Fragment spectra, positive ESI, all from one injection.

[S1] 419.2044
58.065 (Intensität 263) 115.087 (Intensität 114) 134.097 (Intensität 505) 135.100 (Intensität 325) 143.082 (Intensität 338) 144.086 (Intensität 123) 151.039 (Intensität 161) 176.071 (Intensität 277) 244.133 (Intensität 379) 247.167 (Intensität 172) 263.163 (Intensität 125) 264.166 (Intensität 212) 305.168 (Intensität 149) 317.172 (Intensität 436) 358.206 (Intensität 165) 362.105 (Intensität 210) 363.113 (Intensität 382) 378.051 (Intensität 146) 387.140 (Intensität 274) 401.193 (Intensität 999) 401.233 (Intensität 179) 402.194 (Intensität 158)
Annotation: Ion formula C21H32NaO7+; adduct and structure open. This scan alone may not settle the call. RT = 4.5 min

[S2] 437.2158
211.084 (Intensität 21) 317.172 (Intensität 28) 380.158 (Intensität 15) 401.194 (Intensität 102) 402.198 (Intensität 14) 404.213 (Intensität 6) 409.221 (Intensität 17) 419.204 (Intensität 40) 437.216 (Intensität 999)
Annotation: [M+Na]+ of C22H30N4O4; probably Tentoxin, CC(C)CC1NC(=O)C(C)N(C)C(=O)CNC(=O)C(=Cc2ccccc2)N(C)C1=O or a near isomer. This scan alone may not settle the call. RT = 4.5 min.
Chance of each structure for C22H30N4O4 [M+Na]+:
  Tentoxin, CC(C)CC1NC(=O)C(C)N(C)C(=O)CNC(=O)C(=Cc2ccccc2)N(C)C1=O: 75%
  something else: 25%
Assigned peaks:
  m/z 211.084 C11H12N2NaO+
  m/z 317.172 C17H26NaO4+
  m/z 380.158 C19H23N3NaO4+ (C3H7N lost)
  m/z 409.221 C21H30N4NaO3+ (CO lost)
  m/z 419.204 C22H28N4NaO3+ (H2O lost)
  m/z 437.216 C22H30N4NaO4+ (precursor)

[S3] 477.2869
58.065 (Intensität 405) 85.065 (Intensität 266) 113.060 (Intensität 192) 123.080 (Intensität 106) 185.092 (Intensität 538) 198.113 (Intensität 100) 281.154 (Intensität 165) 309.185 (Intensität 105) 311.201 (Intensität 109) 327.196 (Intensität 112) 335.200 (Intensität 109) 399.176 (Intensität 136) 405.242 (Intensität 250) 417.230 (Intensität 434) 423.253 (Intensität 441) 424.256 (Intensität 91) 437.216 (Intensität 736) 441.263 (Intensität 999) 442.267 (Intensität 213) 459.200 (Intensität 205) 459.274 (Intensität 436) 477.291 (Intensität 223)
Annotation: Best ion formula, uncertain: C27H41O7+. This scan alone may not settle the call. RT = 4.5 min

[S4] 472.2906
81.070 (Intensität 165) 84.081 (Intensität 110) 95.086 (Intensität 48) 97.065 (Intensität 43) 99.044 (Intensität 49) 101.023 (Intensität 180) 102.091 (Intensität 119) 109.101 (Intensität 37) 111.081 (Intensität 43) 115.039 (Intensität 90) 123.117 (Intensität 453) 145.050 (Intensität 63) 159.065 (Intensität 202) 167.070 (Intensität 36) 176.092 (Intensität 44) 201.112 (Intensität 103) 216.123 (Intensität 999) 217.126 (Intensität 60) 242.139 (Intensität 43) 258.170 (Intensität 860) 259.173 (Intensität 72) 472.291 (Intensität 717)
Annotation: Best ion formula, uncertain: C24H42NO8+. This scan alone may not settle the call. RT = 4.5 min.
Assigned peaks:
  m/z 81.070 C6H9+
  m/z 84.081 C5H10N+
  m/z 95.086 C7H11+
  m/z 97.065 C6H9O+
  m/z 99.044 C5H7O2+
  m/z 101.023 C4H5O3+
  m/z 102.091 C5H12NO+
  m/z 111.081 C7H11O+
  m/z 115.039 C5H7O3+
  m/z 123.117 C9H15+
  m/z 145.050 C6H9O4+
  m/z 159.065 C7H11O4+
  m/z 176.092 C7H14NO4+
  m/z 201.112 C10H17O4+
  m/z 216.123 C10H18NO4+
  m/z 242.139 C12H20NO4+
  m/z 258.170 C13H24NO4+
  m/z 472.291 C24H42NO8+ (precursor)

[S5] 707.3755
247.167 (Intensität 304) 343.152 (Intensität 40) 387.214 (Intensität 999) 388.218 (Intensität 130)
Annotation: Formula candidates: C39H56NaO10+ (90% of fragment height). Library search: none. RT = 4.5 min

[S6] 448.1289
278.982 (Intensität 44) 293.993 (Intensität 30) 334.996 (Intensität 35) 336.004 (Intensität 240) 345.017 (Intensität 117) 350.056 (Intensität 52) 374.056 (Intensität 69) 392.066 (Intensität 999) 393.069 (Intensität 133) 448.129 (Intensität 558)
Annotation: Reads as metal adduct ion. RT = 4.5 min

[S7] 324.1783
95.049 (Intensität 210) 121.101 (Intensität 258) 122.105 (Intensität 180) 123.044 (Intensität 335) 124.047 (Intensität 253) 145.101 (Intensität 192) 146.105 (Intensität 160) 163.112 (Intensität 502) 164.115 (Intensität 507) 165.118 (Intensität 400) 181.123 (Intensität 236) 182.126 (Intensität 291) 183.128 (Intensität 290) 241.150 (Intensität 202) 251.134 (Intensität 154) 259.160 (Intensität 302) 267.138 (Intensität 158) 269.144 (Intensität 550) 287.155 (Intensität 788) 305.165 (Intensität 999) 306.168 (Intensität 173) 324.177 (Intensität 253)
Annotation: Best ion formula, uncertain: C15H27NNaO5+. This scan alone may not settle the call. Some main peaks are unassigned, so the spectrum may be mixed. RT = 4.5 min

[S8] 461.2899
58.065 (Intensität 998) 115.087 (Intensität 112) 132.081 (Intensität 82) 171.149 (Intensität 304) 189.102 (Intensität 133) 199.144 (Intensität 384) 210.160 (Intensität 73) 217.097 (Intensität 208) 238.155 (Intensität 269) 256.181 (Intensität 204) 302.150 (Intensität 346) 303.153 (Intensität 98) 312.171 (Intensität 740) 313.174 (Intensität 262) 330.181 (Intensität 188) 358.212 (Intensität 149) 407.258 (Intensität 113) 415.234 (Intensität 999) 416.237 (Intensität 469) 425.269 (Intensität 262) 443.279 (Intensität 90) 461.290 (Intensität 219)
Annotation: Ion formula C27H41O6+; adduct and structure open. This scan alone may not settle the call. Some main peaks are unassigned, so the spectrum may be mixed. RT = 4.5 min

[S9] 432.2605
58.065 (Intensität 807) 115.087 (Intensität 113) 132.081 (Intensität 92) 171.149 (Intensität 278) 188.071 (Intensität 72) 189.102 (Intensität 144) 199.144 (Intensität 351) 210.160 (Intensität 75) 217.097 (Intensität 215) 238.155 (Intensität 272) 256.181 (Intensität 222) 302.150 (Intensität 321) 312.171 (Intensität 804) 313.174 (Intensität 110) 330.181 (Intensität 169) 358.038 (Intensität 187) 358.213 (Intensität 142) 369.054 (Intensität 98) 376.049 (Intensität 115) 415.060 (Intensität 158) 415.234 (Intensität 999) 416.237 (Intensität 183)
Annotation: Tentatively Tentoxin, CC(C)CC1NC(=O)C(C)N(C)C(=O)CNC(=O)C(=Cc2ccccc2)N(C)C1=O or a related isomer (C22H30N4O4, [M+NH4]+). Class: Carboxylic acids and derivatives. RT = 4.5 min.
Chance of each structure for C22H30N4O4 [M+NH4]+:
  Tentoxin, CC(C)CC1NC(=O)C(C)N(C)C(=O)CNC(=O)C(=Cc2ccccc2)N(C)C1=O: 66%
  something else: 34%
Assigned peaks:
  m/z 58.065 C3H8N+
  m/z 115.087 C5H11N2O+
  m/z 132.081 C9H10N+
  m/z 171.149 C9H19N2O+
  m/z 188.071 C11H10NO2+
  m/z 189.102 C11H13N2O+
  m/z 199.144 C10H19N2O2+
  m/z 210.160 C11H20N3O+
  m/z 217.097 C12H13N2O2+
  m/z 238.155 C12H20N3O2+
  m/z 256.181 C16H22N3+
  m/z 302.150 C16H20N3O3+
  m/z 312.171 C18H22N3O2+
  m/z 330.181 C18H24N3O3+
  m/z 358.213 C20H28N3O3+ (C2H6N2O lost)
  m/z 415.234 C22H31N4O4+ (NH3 lost)

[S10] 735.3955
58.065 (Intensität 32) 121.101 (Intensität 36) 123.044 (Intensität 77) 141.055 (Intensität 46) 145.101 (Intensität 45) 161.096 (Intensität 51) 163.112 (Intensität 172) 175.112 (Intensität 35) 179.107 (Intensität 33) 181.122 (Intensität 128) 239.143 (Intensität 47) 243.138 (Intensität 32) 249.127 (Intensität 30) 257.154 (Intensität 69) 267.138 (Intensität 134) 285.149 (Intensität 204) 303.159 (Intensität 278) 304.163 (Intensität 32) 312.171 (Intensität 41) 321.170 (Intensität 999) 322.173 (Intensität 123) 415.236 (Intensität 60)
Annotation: By mass alone: 163.112 C11H15O+, 123.044 C7H7O2+. No formula scored well. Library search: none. RT = 4.6 min

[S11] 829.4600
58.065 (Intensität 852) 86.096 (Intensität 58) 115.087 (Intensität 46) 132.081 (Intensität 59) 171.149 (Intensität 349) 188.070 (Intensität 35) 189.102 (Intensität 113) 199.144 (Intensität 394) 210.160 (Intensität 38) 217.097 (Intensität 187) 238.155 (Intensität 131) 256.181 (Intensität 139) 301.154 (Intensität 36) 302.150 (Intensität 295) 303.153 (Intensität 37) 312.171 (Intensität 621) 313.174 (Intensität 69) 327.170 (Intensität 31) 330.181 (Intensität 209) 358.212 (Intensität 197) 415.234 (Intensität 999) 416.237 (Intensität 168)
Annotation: Best ion formula, uncertain: C44H61N8O8+. RT = 4.6 min.
Assigned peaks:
  m/z 58.065 C3H8N+
  m/z 86.096 C5H12N+
  m/z 115.087 C5H11N2O+
  m/z 132.081 C9H10N+
  m/z 171.149 C9H19N2O+
  m/z 189.102 C11H13N2O+
  m/z 199.144 C10H19N2O2+
  m/z 217.097 C12H13N2O2+
  m/z 238.155 C12H20N3O2+
  m/z 256.181 C16H22N3+
  m/z 302.150 C16H20N3O3+
  m/z 312.171 C18H22N3O2+
  m/z 330.181 C18H24N3O3+
  m/z 358.212 C20H28N3O3+

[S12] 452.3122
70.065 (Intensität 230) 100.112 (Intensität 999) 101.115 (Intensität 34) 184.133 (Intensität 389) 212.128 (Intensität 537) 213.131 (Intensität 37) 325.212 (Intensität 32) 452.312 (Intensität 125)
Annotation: Likely formula C24H41N3O5 ([M+H]+, ion C24H42N3O5+). RT = 4.6 min.
Assigned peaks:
  m/z 70.065 C4H8N+
  m/z 100.112 C6H14N+
  m/z 184.133 C10H18NO2+
  m/z 212.128 C11H18NO3+
  m/z 452.312 C24H42N3O5+ (precursor)

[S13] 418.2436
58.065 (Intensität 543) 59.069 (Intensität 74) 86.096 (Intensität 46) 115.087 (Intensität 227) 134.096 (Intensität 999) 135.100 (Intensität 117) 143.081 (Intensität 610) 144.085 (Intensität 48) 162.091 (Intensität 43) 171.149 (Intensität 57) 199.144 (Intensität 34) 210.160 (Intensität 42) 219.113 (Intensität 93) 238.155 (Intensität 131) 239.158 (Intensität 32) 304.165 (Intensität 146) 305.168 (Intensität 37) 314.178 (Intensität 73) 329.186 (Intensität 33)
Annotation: Best ion formula, uncertain: C20H36NO8+. Another ion of the same compound would help confirm this. RT = 4.6 min.
Assigned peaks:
  m/z 58.065 C3H8N+
  m/z 86.096 C5H12N+
  m/z 134.096 C9H12N+
  m/z 162.091 C10H12NO+

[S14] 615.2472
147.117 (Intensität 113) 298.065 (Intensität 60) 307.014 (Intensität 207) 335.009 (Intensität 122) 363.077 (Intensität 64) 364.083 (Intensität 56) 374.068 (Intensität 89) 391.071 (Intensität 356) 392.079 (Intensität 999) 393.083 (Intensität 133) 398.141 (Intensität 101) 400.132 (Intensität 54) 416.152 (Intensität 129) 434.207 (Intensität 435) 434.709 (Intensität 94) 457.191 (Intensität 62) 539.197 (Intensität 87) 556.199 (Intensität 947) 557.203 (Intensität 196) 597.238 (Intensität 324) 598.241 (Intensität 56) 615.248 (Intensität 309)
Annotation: Neutral losses: H2O to 597.238. By mass alone: 147.117 C11H15+. Formula candidates: C36H34F3N2O4+ (94% of fragment height); C30H36FN4O9+ (90% of fragment height); C36H36N2NaO6+ (94% of fragment height). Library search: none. RT = 4.6 min

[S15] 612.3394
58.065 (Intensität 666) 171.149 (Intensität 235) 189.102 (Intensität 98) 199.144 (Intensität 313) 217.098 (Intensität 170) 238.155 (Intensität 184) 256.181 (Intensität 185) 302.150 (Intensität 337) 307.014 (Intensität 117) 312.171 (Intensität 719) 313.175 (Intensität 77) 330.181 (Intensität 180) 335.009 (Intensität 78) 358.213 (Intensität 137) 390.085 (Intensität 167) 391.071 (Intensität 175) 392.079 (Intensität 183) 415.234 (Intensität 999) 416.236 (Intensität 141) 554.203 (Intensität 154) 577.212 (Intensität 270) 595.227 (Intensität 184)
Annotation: By mass alone: 171.149 C9H19N2O+, 58.065 C3H8N+. No formula scored well. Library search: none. RT = 4.6 min

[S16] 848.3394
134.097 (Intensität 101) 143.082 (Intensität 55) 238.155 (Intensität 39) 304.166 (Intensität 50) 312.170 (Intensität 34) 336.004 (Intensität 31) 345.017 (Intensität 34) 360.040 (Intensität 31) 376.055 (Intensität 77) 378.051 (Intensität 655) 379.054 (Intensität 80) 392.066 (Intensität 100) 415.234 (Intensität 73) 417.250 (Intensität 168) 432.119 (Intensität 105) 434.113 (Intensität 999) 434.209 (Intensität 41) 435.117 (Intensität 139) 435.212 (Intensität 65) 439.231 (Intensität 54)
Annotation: By mass alone: 143.082 C6H11N2O2+, 134.097 C9H12N+. No formula scored well. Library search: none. RT = 4.6 min

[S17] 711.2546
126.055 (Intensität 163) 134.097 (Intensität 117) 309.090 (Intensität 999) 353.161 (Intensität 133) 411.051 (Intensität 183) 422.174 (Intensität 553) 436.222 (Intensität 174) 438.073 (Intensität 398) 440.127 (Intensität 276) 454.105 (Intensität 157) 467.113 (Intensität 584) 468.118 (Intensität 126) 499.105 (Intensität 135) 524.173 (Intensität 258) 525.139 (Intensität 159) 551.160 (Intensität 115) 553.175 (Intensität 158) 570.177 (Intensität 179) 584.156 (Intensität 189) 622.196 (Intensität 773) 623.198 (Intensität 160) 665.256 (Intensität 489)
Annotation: By mass alone: 134.097 C9H12N+, 126.055 C6H8NO2+. No formula scored well. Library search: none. RT = 4.6 min

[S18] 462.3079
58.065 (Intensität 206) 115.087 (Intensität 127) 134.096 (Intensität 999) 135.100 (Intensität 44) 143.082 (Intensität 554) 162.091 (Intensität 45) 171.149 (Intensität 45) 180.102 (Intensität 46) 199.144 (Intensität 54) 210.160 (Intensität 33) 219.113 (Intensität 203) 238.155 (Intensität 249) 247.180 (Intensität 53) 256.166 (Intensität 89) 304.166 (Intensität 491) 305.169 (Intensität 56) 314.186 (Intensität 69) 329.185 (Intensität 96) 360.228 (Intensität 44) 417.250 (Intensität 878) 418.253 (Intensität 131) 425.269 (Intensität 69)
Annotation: Neutral losses: C2H7N to 417.250. By mass alone: 143.082 C6H11N2O2+, 134.096 C9H12N+, 115.087 C5H11N2O+, 58.065 C3H8N+. Formula candidates: C24H40N5O4+ (89% of fragment height). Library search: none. RT = 4.6 min

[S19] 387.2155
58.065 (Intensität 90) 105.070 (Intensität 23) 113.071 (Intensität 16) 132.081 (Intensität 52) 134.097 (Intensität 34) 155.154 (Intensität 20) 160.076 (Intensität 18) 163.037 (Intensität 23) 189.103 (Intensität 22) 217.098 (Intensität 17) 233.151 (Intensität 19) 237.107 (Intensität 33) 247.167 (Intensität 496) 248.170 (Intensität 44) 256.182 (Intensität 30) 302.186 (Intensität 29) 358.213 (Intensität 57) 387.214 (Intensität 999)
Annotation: Likely formula C21H32O5 ([M+Na]+, ion C21H32NaO5+). RT = 4.6 min.
Chance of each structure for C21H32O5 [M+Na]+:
  Talarolutin B, CC1CC(=O)C2=C(O1)OC1(C)CCC3C(C)(C)C(O)CC(O)C3(C)C1C2: 14%
  Tricycloalternarene 6a, CC(CCC(O)C(C)(C)O)C1=CCC2(C)OC3=C(CC12)C(=O)CCC3O: 3%
  Tricycloalternarene 6b, CC(CCC(O)C(C)(C)O)C1=CCC2(C)OC3=C(CC12)C(=O)C(O)CC3: 3%
  something else: 80%
Assigned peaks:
  m/z 105.070 C8H9+
  m/z 163.037 C7H8NaO3+
  m/z 247.167 C14H24NaO2+
  m/z 358.213 C20H31NaO4+•
  m/z 387.214 C21H32NaO5+ (precursor)

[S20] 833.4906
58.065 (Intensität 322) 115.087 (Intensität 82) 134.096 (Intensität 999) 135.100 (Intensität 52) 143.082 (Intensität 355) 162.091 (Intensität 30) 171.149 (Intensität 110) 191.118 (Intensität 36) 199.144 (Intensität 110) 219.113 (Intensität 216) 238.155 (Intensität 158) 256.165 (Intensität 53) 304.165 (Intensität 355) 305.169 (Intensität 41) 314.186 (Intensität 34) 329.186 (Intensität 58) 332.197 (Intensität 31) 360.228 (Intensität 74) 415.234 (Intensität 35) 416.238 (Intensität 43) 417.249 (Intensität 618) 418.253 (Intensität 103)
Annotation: Best ion formula, uncertain: C44H65N8O8+. RT = 4.6 min.
Assigned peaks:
  m/z 58.065 C3H8N+
  m/z 115.087 C5H11N2O+
  m/z 134.096 C9H12N+
  m/z 143.082 C6H11N2O2+
  m/z 171.149 C9H19N2O+
  m/z 199.144 C10H19N2O2+
  m/z 219.113 C12H15N2O2+
  m/z 238.155 C12H20N3O2+
  m/z 256.165 C12H22N3O3+
  m/z 304.165 C16H22N3O3+
  m/z 329.186 C19H25N2O3+
  m/z 360.228 C20H30N3O3+
  m/z 416.238 C31H30N+

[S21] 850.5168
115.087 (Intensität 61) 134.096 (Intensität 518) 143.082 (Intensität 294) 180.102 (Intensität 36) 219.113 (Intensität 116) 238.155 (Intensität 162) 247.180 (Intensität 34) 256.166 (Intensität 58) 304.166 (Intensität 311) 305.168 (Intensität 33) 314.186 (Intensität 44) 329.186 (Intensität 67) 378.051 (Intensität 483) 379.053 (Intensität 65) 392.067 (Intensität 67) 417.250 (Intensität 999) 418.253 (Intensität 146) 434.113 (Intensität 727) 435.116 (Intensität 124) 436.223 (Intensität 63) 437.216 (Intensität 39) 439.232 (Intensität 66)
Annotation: Likely formula C22H32N4O4 ([2M+NH4]+, ion C44H68N9O8+). Another ion of the same compound would help confirm this. RT = 4.6 min.
Assigned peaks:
  m/z 115.087 C5H11N2O+
  m/z 134.096 C9H12N+
  m/z 143.082 C6H11N2O2+
  m/z 219.113 C12H15N2O2+
  m/z 238.155 C12H20N3O2+
  m/z 256.166 C12H22N3O3+
  m/z 304.166 C16H22N3O3+
  m/z 314.186 C18H24N3O2+
  m/z 329.186 C19H25N2O3+
  m/z 434.113 C26H16N3O4+
  m/z 436.223 C25H30N3O4+

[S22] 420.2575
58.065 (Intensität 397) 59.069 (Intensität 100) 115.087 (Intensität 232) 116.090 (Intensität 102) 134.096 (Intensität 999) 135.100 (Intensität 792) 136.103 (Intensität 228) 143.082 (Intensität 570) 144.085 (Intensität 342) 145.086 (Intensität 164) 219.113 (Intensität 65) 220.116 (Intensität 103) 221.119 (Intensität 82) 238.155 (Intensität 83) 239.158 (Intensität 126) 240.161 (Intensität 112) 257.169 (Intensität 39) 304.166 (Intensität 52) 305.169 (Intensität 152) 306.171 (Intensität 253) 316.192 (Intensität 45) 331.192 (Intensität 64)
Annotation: By mass alone: 143.082 C6H11N2O2+, 134.096 C9H12N+, 115.087 C5H11N2O+, 58.065 C3H8N+. No formula scored well. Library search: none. RT = 4.6 min

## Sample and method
Organism: Alternaria
Mass spectrometer: Q Exactive
Time: 3 weeks
Extract: ethyl acetate
Method: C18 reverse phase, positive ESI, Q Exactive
Material: fungal culture extract
Project: Chemical and Genetic Fungal Diversity
MassIVE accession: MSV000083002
